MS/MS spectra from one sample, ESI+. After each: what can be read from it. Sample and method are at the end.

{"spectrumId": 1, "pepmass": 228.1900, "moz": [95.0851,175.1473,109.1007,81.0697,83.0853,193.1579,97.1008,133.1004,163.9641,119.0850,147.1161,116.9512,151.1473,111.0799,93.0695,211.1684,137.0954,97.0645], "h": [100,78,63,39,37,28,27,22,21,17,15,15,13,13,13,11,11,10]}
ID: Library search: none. No formula scored well. Observed at 9.9 min.

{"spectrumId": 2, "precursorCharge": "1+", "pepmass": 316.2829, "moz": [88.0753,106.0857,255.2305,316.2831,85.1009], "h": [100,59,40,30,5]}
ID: Likely N,N-bis(2-hydroxyethyl)tetradecanamide, CCCCCCCCCCCCCC(=O)N(CCO)CCO or a close isomer (C18H37NO3, [M+H]+). Likely class: Fatty Acyls. (p = 0.73). Observed at 9.9 min.
Chance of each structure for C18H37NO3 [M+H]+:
N,N-bis(2-hydroxyethyl)tetradecanamide, CCCCCCCCCCCCCC(=O)N(CCO)CCO, p=0.73
not listed, p=0.27
Annotated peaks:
85.1009 C6H13+
88.0753 C4H10NO+
106.0857 C4H12NO2+
255.2305 C16H31O2+ (C2H7NO lost)
316.2831 C18H38NO3+ (precursor)

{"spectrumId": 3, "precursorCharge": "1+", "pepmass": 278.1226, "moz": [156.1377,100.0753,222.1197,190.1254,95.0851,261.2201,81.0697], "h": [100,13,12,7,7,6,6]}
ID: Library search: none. Ranked ion formulas (unconfirmed): C12H24NO2S2+ 0.61; C11H20NO7+ 0.37. If right, neutral C12H23NO2S2, [M+H]+. Under C12H24NO2S2+: fragment formulas: 190.1254 C9H20NOS+, 156.1377 C9H18NO+, 100.0753 C5H10NO+, 95.0851 C7H11+, 81.0697 C6H9+. Observed at 10.2 min.

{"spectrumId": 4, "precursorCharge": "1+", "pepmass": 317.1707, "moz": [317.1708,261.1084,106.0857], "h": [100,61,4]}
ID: Likely formula C17H26O4 ([M+Na]+, ion C17H26NaO4+). Another ion of the same compound would help confirm this. (p = 0.73). Observed at 9.9 min.
Annotated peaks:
261.1084 C13H18NaO4+ (C4H8 lost)
317.1708 C17H26NaO4+ (precursor)

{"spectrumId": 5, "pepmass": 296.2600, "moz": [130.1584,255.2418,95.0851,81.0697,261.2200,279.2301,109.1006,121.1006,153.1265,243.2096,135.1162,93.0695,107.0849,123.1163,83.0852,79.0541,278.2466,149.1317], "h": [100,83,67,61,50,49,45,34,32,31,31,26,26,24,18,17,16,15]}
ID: Ion formula probably C18H34NO2+. (p = 0.78). Observed at 10.3 min.
Annotated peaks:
79.0541 C6H7+
81.0697 C6H9+
83.0852 C6H11+
93.0695 C7H9+
95.0851 C7H11+
107.0849 C8H11+ (C10H23NO2 lost)
109.1006 C8H13+ (C10H21NO2 lost)
121.1006 C9H13+ (C9H21NO2 lost)
123.1163 C9H15+ (C9H19NO2 lost)
130.1584 C8H20N+ (C10H14O2 lost)
135.1162 C10H15+ (C8H19NO2 lost)
149.1317 C11H17+ (C7H17NO2 lost)
153.1265 C10H17O+ (C8H17NO lost)
243.2096 C18H27+ (2 H2O + NH3 lost)
261.2200 C18H29O+ (H2O + NH3 lost)
278.2466 C18H32NO+ (H2O lost)
279.2301 C18H31O2+ (NH3 lost)

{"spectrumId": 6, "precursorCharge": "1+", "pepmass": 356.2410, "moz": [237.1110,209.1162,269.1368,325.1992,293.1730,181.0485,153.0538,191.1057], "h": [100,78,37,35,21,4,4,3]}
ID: Ion formula probably C19H34NO5+. Another ion of the same compound would help confirm this. (p = 0.69). Observed at 10.1 min.
Annotated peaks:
153.0538 C8H9O3+
181.0485 C9H9O4+ (C10H25NO lost)
209.1162 C12H17O3+ (C7H17NO2 lost)
269.1368 C14H21O5+ (C5H13N lost)
293.1730 C17H25O4+ (C2H9NO lost)
325.1992 C18H29O5+ (CH5N lost)

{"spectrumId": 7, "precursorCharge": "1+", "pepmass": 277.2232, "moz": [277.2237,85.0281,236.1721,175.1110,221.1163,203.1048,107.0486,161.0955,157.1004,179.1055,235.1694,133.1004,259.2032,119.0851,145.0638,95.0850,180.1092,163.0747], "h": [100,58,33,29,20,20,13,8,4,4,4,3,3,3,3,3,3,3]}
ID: Ion formula probably C15H30N2NaO+. Another ion of the same compound would help confirm this. Observed at 10.3 min.

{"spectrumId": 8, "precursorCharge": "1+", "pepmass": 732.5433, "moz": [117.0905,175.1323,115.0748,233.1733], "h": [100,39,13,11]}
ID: Likely PPG (12), CC(O)COC(C)COC(C)COC(C)COC(C)COC(C)COC(C)COC(C)COC(C)COC(C)COC(C)COC(C)CO (C36H74O13, [M+NH4]+). Likely class: Organooxygen compounds. (p = 0.89). Observed at 9.8 min.
Chance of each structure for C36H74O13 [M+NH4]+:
PPG (12), CC(O)COC(C)COC(C)COC(C)COC(C)COC(C)COC(C)COC(C)COC(C)COC(C)COC(C)COC(C)CO, p=0.89
not listed, p=0.11
Annotated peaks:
115.0748 C6H11O2+
117.0905 C6H13O2+
175.1323 C9H19O3+
233.1733 C12H25O4+

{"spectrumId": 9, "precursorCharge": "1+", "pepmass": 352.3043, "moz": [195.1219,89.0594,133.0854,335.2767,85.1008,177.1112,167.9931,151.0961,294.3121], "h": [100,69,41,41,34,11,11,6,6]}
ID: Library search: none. No formula scored well. Low-mass fragments fit 151.0961 C6H15O4+, 133.0854 C6H13O3+, 89.0594 C4H9O2+, 85.1008 C6H13+. Observed at 10.1 min.

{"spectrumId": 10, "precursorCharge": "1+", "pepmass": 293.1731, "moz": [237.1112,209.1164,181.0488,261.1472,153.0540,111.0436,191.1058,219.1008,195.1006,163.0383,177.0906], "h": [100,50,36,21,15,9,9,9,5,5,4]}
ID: Likely formula C17H24O4 ([M+H]+, ion C17H25O4+). (p = 0.84). Observed at 10.0 min.
Annotated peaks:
111.0436 C6H7O2+ (C11H18O2 lost)
153.0540 C8H9O3+ (C9H16O lost)
163.0383 C9H7O3+ (C8H18O lost)
177.0906 C11H13O2+ (C6H12O2 lost)
181.0488 C9H9O4+ (C8H16 lost)
191.1058 C12H15O2+ (C5H10O2 lost)
195.1006 C11H15O3+ (C6H10O lost)
209.1164 C12H17O3+ (C5H8O lost)
219.1008 C13H15O3+ (C4H10O lost)
237.1112 C13H17O4+ (C4H8 lost)
261.1472 C16H21O3+ (CH4O lost)

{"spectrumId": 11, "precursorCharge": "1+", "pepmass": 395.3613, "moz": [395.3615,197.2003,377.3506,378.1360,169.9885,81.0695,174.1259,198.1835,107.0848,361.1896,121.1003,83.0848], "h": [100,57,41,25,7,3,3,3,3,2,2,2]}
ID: Ion formula probably C24H47N2O2+. (p = 0.78). Observed at 10.0 min.
Chance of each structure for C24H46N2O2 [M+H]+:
1,14-diazacyclohexacosane-2,15-dione, O=C1CCCCCCCCCCCNC(=O)CCCCCCCCCCCN1, p=0.35
not listed, p=0.65
Annotated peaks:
81.0695 C6H9+
107.0848 C8H11+
197.2003 C12H25N2+ (C12H22O2 lost)
198.1835 C12H24NO+ (C12H23NO lost)
377.3506 C24H45N2O+ (H2O lost)
395.3615 C24H47N2O2+ (precursor)

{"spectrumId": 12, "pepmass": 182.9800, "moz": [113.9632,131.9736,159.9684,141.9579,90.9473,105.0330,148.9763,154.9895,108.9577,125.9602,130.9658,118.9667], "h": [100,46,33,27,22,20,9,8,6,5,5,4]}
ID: Reads as inorganic or metal-containing ion. (p = 0.80). Observed at 9.9 min.

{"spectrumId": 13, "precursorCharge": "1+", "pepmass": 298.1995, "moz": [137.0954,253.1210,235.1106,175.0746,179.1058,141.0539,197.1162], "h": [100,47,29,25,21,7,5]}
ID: Likely formula C16H24O4 ([M+NH4]+, ion C16H28NO4+). (p = 0.87). Observed at 9.8 min.
Annotated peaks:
137.0954 C9H13O+ (C7H15NO3 lost)
141.0539 C7H9O3+ (C9H19NO lost)
179.1058 C11H15O2+ (C5H13NO2 lost)
197.1162 C11H17O3+ (C5H11NO lost)

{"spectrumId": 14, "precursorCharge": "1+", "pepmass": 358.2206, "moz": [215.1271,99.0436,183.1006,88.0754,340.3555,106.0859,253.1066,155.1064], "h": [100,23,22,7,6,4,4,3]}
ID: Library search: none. Ranked ion formulas (unconfirmed): C18H32NO6+ 0.90. Under C18H32NO6+: assigned ions: 215.1271 C11H19O4+, 183.1006 C10H15O3+, 106.0859 C4H12NO2+, 99.0436 C5H7O2+, 88.0754 C4H10NO+. Observed at 10.1 min.

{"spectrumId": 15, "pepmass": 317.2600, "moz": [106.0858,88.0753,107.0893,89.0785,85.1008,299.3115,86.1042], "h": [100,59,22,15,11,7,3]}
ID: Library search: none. No formula scored well. Low-mass fragments fit 106.0858 C4H12NO2+, 88.0753 C4H10NO+, 85.1008 C6H13+. Observed at 10.0 min.

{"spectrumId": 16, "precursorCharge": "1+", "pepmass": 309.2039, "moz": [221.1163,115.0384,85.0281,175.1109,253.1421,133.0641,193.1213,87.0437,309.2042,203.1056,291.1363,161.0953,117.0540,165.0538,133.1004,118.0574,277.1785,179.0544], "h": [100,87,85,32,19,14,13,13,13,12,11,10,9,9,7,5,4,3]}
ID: Likely formula C18H28O4 ([M+H]+, ion C18H29O4+). (p = 0.83). Observed at 10.3 min.
Annotated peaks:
85.0281 C4H5O2+
87.0437 C4H7O2+
115.0384 C5H7O3+ (C13H22O lost)
117.0540 C5H9O3+ (C13H20O lost)
133.0641 C9H9O+ (C9H20O3 lost)
133.1004 C10H13+ (C8H16O4 lost)
161.0953 C11H13O+ (C7H16O3 lost)
165.0538 C9H9O3+ (C9H20O lost)
175.1109 C12H15O+ (C6H14O3 lost)
193.1213 C12H17O2+ (C6H12O2 lost)
221.1163 C13H17O3+ (C5H12O lost)
253.1421 C14H21O4+ (C4H8 lost)
309.2042 C18H29O4+ (precursor)

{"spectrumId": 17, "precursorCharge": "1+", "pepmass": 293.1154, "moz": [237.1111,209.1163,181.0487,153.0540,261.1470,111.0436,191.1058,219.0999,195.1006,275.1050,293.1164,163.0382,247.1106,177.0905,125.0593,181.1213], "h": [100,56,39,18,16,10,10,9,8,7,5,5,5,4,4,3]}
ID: Ion formula probably C19H17O3+. A better scan would help confirm this. Much of the strong signal is not assigned to this ion. Observed at 10.0 min.

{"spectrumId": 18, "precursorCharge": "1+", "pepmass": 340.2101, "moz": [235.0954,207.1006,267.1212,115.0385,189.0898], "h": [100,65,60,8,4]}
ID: Ion formula probably C18H30NO5+. (p = 0.51). Observed at 10.3 min.
Annotated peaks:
115.0385 C5H7O3+
207.1006 C12H15O3+ (C6H15NO2 lost)
267.1212 C14H19O5+ (C4H11N lost)

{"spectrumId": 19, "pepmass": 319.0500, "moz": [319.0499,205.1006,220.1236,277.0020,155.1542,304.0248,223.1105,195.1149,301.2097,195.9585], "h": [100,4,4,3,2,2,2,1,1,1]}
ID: Reads as calcium adduct ion (CaC14H16N2O2Cl+). (p = 0.53). Observed at 10.2 min.

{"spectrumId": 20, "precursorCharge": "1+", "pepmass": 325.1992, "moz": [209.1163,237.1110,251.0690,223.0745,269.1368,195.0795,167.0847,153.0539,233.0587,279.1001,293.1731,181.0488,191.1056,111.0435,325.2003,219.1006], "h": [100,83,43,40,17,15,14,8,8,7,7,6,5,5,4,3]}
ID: Likely formula C18H28O5 ([M+H]+, ion C18H29O5+). A better scan would help confirm this. (p = 0.77). Observed at 10.2 min.
Annotated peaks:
111.0435 C6H7O2+
153.0539 C8H9O3+ (C10H20O2 lost)
167.0847 C13H11+ (C5H18O5 lost)
181.0488 C9H9O4+ (C9H20O lost)
191.1056 C12H15O2+ (C6H14O3 lost)
209.1163 C12H17O3+ (C6H12O2 lost)
237.1110 C13H17O4+ (C5H12O lost)
269.1368 C14H21O5+ (C4H8 lost)
293.1731 C17H25O4+ (CH4O lost)
325.2003 C18H29O5+ (precursor)

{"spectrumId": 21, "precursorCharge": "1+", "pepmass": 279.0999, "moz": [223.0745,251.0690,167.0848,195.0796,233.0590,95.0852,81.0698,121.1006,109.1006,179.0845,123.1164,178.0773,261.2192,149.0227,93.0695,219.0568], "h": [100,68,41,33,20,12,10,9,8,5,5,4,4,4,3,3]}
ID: Likely formula C18H14O3 ([M+H]+, ion C18H15O3+). (p = 0.83). Observed at 10.2 min.
Chance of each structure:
2-ethoxy-3-phenylnaphthalene-1,4-dione, CCOC1=C(c2ccccc2)C(=O)c2ccccc2C1=O as [M+H]+, p=0.49
2-ethoxy-6-phenylnaphthalene-1,4-dione, CCOC1=CC(=O)c2cc(-c3ccccc3)ccc2C1=O as [M+H]+, p=0.07
ethyl 2-[3-(2-hydroxyphenyl)prop-2-enoyl]benzoate, CCOC(=O)c1ccccc1C(=O)C=Cc1ccccc1O as [M+H-H2O]+, p=0.04
CCOC1=C(c2ccccc2)C(=O)C(=O)c2ccccc21 as [M+H]+ (in silico), p=0.03
not listed, p=0.37
Annotated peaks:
81.0698 C6H9+ (C12H6O3 lost)
167.0848 C13H11+ (C5H4O3 lost)
179.0845 C14H11+ (C4H4O3 lost)
195.0796 C14H11O+ (C4H4O2 lost)
223.0745 C15H11O2+ (C3H4O lost)
233.0590 C16H9O2+ (C2H6O lost)
251.0690 C16H11O3+ (C2H4 lost)

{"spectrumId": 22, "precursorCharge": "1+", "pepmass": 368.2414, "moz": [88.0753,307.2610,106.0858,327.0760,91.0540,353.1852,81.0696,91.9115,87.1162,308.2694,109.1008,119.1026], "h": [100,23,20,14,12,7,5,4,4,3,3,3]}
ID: Ion formula probably C20H34NO5+. (p = 0.61). Observed at 10.2 min.
Annotated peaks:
81.0696 C6H9+
88.0753 C4H10NO+
91.0540 C7H7+
106.0858 C4H12NO2+

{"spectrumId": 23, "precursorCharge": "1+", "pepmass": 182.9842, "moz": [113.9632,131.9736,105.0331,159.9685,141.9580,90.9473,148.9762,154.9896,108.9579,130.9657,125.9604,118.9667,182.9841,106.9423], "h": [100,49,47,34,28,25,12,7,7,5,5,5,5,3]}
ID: Reads as inorganic or metal-containing ion. (p = 0.80). Observed at 9.8 min.

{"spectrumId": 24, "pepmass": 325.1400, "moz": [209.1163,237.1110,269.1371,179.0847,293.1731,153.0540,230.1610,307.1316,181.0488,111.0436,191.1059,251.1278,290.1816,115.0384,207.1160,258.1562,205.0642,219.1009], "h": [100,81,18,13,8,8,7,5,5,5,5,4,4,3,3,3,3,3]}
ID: Reads as calcium adduct ion (CaC14H25N2O4+). (p = 0.59). Observed at 10.3 min.

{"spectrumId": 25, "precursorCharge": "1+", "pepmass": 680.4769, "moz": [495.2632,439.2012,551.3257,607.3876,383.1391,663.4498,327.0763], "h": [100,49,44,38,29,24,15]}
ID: Likely Tris(2,4-di-tert-butylphenyl)phosphate, CC(C)(C)c1ccc(OP(=O)(Oc2ccc(C(C)(C)C)cc2C(C)(C)C)Oc2ccc(C(C)(C)C)cc2C(C)(C)C)c(C(C)(C)C)c1 (C42H63O4P, [M+NH4]+). (p = 0.74). Observed at 10.2 min.
Chance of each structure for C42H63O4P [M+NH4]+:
Tris(2,4-di-tert-butylphenyl)phosphate, CC(C)(C)c1ccc(OP(=O)(Oc2ccc(C(C)(C)C)cc2C(C)(C)C)Oc2ccc(C(C)(C)C)cc2C(C)(C)C)c(C(C)(C)C)c1, p=0.74
not listed, p=0.26
Annotated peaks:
327.0763 C18H16O4P+
383.1391 C22H24O4P+
439.2012 C26H32O4P+
495.2632 C30H40O4P+ (C12H27N lost)
551.3257 C34H48O4P+ (C8H19N lost)
607.3876 C38H56O4P+ (C4H11N lost)
663.4498 C42H64O4P+ (NH3 lost)

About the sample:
Source given for the study: environmental samples
MS platform: Q Exactive
Sample metadata: extract: solid phase extraction (PPL), methanol; setting: Amazon rain-forest soil; material: soil dissolved organic matter; method: C18 reverse phase, positive mode, Q Exactive
Dataset: Soil DOM
